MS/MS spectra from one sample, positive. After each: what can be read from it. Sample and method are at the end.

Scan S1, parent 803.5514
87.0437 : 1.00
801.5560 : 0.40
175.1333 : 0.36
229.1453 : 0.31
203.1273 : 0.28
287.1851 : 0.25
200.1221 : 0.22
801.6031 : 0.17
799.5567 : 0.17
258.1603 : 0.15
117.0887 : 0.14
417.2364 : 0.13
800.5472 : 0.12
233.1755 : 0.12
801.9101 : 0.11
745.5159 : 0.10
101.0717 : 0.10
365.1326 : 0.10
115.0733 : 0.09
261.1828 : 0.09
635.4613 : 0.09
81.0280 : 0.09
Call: Small ions: 101.0717 C4H9N2O+, 87.0437 C4H7O2+. No confident formula. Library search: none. Elutes at 543 s.

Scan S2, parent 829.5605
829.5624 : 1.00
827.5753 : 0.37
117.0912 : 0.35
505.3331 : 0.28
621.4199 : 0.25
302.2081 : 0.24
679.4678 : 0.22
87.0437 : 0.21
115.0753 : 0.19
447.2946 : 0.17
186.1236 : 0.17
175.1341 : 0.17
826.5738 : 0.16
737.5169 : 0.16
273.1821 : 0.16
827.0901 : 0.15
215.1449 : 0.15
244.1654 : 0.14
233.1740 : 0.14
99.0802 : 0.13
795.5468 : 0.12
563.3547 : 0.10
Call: Small ions: 117.0912 C6H13O2+, 87.0437 C4H7O2+. No confident formula. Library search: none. Elutes at 540 s.

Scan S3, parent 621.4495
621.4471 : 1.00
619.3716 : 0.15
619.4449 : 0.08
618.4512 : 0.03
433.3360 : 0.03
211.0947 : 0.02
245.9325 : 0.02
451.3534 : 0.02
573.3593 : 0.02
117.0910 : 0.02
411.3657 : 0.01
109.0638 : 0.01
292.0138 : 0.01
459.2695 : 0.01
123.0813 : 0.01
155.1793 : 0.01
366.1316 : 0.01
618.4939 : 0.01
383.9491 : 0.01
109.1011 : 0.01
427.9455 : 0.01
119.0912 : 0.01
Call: Tentative composition C38H62NaO5+. This ion alone may not settle the call. Elutes at 549 s.

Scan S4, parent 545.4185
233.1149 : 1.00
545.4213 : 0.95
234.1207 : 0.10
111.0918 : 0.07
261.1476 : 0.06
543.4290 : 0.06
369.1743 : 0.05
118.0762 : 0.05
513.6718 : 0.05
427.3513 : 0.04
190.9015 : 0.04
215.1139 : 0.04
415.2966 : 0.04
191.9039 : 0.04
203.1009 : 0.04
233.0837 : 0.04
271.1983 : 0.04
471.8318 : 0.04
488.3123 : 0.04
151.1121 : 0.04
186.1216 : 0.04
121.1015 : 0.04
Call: Tentative composition C34H57O5+. This scan alone may not settle the call. Elutes at 553 s.

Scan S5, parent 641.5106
294.2433 : 1.00 <C18H32NO2+>
237.2219 : 0.59 <C16H29O+>
145.0619 : 0.44
623.5008 : 0.36 <C36H67N2O6+ loss of H2O>
106.0504 : 0.25 <C3H8NO3+>
266.2454 : 0.22
337.1044 : 0.20
312.2510 : 0.20
399.2833 : 0.20 <C21H39N2O5+>
325.2005 : 0.19 <C18H29O5+>
624.5071 : 0.17
295.2457 : 0.16
163.0712 : 0.11 <C5H11N2O4+>
238.2215 : 0.11
639.5555 : 0.10
108.0834 : 0.09
330.2698 : 0.09
326.1921 : 0.08
625.4956 : 0.08
125.0905 : 0.08
382.2758 : 0.08
639.3093 : 0.08
Call: Ion C36H69N2O7+, likely [M+H]+ of C36H68N2O7; structure open. Class: Carboxylic acids and derivatives. Elutes at 551 s.
Structure candidates for C36H68N2O7 [M+H]+, most likely first: Topostin D (D640), CCCCCCCCCCCCCC(CC(=O)NCC(=O)NC(CO)C(=O)O)OC(=O)CCCCCCCCCCCC(C)C, p=14%; CC(C)CCCCCCCCCCCC(=O)OC(CCCCCCCCCCC(C)C)CC(=O)NCC(=O)NC(CO)C(=O)O, p=14%; NAGlySer 15:0/16:0, CCCCCCCCCCCCCCC(=O)OC(CCCCCCCC)CCCCCCC(=O)NCC(=O)NC(CO)C(=O)O, p=4%; other, p=68%

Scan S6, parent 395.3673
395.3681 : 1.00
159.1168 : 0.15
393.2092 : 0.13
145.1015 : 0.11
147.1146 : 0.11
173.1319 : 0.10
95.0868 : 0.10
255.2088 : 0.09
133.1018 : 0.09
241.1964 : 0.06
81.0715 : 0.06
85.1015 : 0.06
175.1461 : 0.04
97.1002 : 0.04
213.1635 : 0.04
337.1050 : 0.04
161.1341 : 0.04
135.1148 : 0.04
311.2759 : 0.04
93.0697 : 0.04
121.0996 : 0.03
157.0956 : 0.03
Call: Tentative composition C29H47+. Elutes at 556 s.

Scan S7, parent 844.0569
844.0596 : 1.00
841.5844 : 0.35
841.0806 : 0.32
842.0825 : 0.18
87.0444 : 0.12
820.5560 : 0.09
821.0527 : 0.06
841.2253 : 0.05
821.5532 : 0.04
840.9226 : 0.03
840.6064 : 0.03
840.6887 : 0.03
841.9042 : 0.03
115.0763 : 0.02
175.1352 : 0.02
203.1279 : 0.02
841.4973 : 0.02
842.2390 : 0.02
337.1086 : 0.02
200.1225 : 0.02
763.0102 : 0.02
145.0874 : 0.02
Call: Small ions: 87.0444 C4H7O2+. No confident formula. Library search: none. Elutes at 552 s.

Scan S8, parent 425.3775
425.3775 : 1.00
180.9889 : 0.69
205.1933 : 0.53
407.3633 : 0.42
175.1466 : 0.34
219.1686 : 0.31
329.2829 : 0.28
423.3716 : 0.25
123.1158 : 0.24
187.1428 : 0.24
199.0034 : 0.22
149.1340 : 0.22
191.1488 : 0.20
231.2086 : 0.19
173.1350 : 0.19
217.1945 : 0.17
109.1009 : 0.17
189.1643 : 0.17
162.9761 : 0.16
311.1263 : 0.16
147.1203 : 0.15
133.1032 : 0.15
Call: Ion formula C30H49O+; adduct and structure open. Some main peaks are unassigned, so the spectrum may be mixed. Elutes at 556 s.

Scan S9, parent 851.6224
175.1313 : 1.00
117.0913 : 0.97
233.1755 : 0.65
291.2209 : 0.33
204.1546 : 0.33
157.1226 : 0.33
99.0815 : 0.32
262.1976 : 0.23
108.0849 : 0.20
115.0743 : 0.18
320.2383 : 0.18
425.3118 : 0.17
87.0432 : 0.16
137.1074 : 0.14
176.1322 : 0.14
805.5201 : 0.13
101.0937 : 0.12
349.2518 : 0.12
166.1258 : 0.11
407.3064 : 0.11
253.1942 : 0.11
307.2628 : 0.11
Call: Small ions: 157.1226 C9H17O2+, 137.1074 C8H13N2+, 117.0913 C6H13O2+, 87.0432 C4H7O2+. No confident formula. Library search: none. Elutes at 547 s.

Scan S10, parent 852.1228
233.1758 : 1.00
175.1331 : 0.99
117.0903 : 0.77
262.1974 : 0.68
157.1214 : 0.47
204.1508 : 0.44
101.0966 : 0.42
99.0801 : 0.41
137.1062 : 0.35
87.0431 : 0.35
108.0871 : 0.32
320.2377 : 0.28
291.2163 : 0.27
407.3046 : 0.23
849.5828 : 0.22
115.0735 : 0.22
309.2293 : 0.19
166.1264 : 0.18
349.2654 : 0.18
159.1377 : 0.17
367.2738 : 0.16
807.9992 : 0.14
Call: Small ions: 137.1062 C8H13N2+, 101.0966 C6H13O+, 87.0431 C4H7O2+. No confident formula. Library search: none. Elutes at 549 s.

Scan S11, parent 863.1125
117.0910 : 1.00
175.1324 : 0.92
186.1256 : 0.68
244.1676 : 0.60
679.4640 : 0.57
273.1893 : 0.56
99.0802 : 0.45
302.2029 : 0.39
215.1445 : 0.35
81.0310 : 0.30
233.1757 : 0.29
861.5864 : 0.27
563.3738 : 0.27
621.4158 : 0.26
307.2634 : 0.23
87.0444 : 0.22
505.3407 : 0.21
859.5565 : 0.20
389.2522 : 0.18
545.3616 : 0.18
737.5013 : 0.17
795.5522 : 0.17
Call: Small ions: 117.0910 C6H13O2+, 87.0444 C4H7O2+. No confident formula. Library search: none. Elutes at 544 s.

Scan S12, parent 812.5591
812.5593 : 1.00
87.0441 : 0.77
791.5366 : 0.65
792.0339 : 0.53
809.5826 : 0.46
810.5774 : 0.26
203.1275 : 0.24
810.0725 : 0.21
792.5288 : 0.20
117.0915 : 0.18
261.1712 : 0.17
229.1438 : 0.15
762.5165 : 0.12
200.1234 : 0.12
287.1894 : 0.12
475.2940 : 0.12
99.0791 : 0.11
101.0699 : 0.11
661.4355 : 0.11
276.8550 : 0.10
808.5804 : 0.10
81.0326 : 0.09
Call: Small ions: 117.0915 C6H13O2+, 101.0699 C4H9N2O+, 87.0441 C4H7O2+. No confident formula. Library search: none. Elutes at 541 s.

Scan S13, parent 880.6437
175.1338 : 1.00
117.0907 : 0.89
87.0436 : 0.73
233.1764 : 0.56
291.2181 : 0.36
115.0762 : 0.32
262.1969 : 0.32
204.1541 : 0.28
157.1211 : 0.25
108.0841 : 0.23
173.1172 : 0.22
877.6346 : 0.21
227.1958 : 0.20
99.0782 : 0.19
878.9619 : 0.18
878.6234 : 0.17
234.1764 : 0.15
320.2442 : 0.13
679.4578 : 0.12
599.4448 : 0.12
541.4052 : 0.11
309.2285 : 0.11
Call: Small ions: 173.1172 C9H17O3+, 87.0436 C4H7O2+. No confident formula. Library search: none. Elutes at 558 s.

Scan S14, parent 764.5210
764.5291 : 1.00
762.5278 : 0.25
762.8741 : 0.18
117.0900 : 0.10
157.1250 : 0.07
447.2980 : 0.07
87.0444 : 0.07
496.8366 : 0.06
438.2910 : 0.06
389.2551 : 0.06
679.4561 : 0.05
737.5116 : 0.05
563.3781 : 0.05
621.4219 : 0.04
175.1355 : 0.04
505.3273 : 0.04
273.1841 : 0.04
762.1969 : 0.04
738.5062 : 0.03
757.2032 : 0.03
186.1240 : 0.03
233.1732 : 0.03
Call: Neutral losses: HCN to 737.5116. Small ions: 87.0444 C4H7O2+. No confident formula. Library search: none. Elutes at 553 s.

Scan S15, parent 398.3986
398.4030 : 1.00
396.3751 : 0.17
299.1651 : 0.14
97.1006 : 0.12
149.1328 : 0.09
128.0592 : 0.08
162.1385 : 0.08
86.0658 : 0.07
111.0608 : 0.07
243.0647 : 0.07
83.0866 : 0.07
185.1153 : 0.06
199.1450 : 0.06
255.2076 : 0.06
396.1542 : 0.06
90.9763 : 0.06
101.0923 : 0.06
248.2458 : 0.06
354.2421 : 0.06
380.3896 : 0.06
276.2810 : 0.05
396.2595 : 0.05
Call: Small ions: 149.1328 C11H17+, 97.1006 C7H13+. No confident formula. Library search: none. Elutes at 553 s.

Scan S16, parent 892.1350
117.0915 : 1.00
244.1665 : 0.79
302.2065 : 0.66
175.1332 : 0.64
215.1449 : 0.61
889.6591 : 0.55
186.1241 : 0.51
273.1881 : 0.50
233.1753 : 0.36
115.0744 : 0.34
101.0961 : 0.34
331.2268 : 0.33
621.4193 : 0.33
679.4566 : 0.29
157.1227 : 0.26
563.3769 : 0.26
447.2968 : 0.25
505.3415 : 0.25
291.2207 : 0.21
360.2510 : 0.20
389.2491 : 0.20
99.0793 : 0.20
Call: Small ions: 157.1227 C9H17O2+, 117.0915 C6H13O2+, 101.0961 C6H13O+. No confident formula. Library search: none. Elutes at 558 s.

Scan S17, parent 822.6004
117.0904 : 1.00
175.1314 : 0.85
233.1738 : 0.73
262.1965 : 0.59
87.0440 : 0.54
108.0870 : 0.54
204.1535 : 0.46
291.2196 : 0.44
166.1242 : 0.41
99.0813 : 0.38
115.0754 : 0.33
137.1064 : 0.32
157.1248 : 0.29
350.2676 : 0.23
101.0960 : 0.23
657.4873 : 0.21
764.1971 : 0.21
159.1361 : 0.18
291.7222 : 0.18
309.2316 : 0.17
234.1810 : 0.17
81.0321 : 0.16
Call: Small ions: 137.1064 C8H13N2+, 115.0754 C6H11O2+, 87.0440 C4H7O2+. No confident formula. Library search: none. Elutes at 538 s.

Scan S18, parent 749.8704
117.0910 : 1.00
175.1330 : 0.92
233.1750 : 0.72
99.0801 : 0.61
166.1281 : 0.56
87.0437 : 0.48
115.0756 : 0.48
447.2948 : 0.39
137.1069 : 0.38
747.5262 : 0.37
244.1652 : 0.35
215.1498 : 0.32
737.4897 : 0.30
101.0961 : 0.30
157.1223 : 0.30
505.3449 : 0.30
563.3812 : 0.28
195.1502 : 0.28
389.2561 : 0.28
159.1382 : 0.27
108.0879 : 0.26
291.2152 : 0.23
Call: Small ions: 159.1382 C9H19O2+, 157.1223 C9H17O2+, 137.1069 C8H13N2+, 117.0910 C6H13O2+, 115.0756 C6H11O2+, 101.0961 C6H13O+, 87.0437 C4H7O2+. No confident formula. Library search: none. Elutes at 554 s.

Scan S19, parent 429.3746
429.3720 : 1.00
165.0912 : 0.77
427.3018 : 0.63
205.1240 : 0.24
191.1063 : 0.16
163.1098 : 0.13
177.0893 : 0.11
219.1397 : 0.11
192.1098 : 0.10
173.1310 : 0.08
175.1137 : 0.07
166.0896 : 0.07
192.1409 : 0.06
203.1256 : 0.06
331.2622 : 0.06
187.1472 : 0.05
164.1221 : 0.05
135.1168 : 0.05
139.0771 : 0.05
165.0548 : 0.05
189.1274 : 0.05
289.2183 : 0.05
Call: Ion formula C29H49O2+; adduct and structure open. This scan alone may not settle the call. Elutes at 544 s.

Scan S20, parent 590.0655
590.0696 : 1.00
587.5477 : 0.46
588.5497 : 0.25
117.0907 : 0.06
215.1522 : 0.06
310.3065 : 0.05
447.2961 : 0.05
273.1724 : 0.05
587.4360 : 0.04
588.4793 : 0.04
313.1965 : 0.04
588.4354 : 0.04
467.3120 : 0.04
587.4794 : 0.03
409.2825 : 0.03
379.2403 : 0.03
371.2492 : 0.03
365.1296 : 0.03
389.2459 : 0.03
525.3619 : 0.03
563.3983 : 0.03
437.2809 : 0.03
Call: Likely inorganic or metal-containing ion. This scan alone may not settle the call. Elutes at 547 s.

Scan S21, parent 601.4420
317.1731 : 1.00 <C19H25O4+>
601.4473 : 0.75 <C37H61O6+ (precursor)>
411.3669 : 0.34
318.1746 : 0.16
599.4250 : 0.14
412.3672 : 0.11 <C29H48O+•>
319.1769 : 0.04
316.1608 : 0.03
301.1837 : 0.03
320.1794 : 0.03
278.1828 : 0.02
Call: Tentative composition C37H61O6+. This scan alone may not settle the call. Elutes at 551 s.

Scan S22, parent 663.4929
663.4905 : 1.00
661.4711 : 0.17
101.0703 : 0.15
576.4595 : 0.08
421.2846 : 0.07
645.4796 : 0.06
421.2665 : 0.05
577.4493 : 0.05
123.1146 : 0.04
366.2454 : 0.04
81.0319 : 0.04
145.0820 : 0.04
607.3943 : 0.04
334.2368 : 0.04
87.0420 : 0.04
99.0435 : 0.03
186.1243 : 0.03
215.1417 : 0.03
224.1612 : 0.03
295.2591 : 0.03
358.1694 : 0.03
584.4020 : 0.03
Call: Tentative composition C36H68N2NaO7+. This scan alone may not settle the call. Elutes at 551 s.

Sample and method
Source: Homo sapiens
Mass spectrometer: maXis
Material: feces
Data set: Danone fermentation study
Keywords: fecal, fermentation, fermented foods
